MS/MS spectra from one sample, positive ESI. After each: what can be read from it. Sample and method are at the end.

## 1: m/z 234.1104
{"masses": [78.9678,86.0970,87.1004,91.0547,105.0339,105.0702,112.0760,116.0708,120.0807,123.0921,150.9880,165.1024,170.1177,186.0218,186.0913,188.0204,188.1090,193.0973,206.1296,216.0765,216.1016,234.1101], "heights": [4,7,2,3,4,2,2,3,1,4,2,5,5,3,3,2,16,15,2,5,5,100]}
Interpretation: Tentative composition C11H17NNaO3+. Another ion of the same compound would help confirm this. Retention 4.5 min.

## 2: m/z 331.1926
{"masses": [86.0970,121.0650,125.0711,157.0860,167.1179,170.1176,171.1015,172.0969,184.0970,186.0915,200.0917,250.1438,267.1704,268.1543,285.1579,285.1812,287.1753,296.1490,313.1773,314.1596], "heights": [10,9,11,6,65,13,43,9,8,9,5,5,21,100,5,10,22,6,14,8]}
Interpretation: Small ions: 171.1015 C9H15O3+, 157.0860 C8H13O3+, 125.0711 C6H9N2O+, 121.0650 C8H9O+, 86.0970 C5H12N+. Retention 4.5 min.

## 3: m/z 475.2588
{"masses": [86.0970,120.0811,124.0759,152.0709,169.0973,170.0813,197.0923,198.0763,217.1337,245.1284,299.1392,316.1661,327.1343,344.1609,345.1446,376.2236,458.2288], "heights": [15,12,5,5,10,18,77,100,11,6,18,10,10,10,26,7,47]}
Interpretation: Small ions: 170.0813 C8H12NO3+, 169.0973 C8H13N2O2+, 152.0709 C8H10NO2+, 120.0811 C8H10N+, 86.0970 C5H12N+. Commonly read as 86.0970 (leucine or isoleucine immonium), though other structures fit. Retention 4.5 min.

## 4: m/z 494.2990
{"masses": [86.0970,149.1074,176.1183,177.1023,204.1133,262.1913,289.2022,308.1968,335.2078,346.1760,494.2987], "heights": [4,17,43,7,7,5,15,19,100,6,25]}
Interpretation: Ranked ion formulas (unconfirmed): C24H40N5O6+ (score 0.16, explains 100%). Small ions: 149.1074 C9H13N2+. Retention 4.4 min.

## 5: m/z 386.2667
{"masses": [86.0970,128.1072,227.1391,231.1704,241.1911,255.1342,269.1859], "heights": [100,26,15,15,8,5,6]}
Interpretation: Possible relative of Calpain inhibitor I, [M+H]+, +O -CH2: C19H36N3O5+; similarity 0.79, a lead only. Ranked ion formulas (unconfirmed): C19H36N3O5+ (score 0.12, explains 97%). Small ions: 128.1072 C7H14NO+, 86.0970 C5H12N+. Commonly read as 86.0970 (leucine or isoleucine immonium), though other structures fit. Retention 4.5 min.

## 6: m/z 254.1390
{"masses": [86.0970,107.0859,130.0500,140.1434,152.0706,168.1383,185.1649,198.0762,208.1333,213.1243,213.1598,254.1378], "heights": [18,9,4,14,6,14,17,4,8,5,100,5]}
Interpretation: Tentative composition C13H20NO4+. Possibly formed in the source. Much of the strong signal is not assigned to this ion. Retention 4.5 min.

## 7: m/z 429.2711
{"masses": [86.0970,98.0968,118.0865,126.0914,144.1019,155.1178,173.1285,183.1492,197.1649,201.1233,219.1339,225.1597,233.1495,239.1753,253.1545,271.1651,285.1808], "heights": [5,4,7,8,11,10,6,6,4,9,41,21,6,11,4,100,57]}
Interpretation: Tentative composition C20H37N4O6+. This scan alone may not settle the call. Retention 4.5 min.

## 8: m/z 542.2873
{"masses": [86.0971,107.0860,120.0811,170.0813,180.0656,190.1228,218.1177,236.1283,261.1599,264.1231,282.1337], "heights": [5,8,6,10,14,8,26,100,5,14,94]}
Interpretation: Ranked ion formulas (unconfirmed): C29H40N3O7+ (score 0.12, explains 100%). Small ions: 170.0813 C8H12NO3+, 120.0811 C8H10N+, 107.0860 C8H11+, 86.0971 C5H12N+. Retention 4.4 min.

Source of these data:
Mass spectrometer: Q Exactive
Sample metadata: run type: medium control; medium: iron-supplemented medium; extract: PPL SPE, acidified to pH 2
Project: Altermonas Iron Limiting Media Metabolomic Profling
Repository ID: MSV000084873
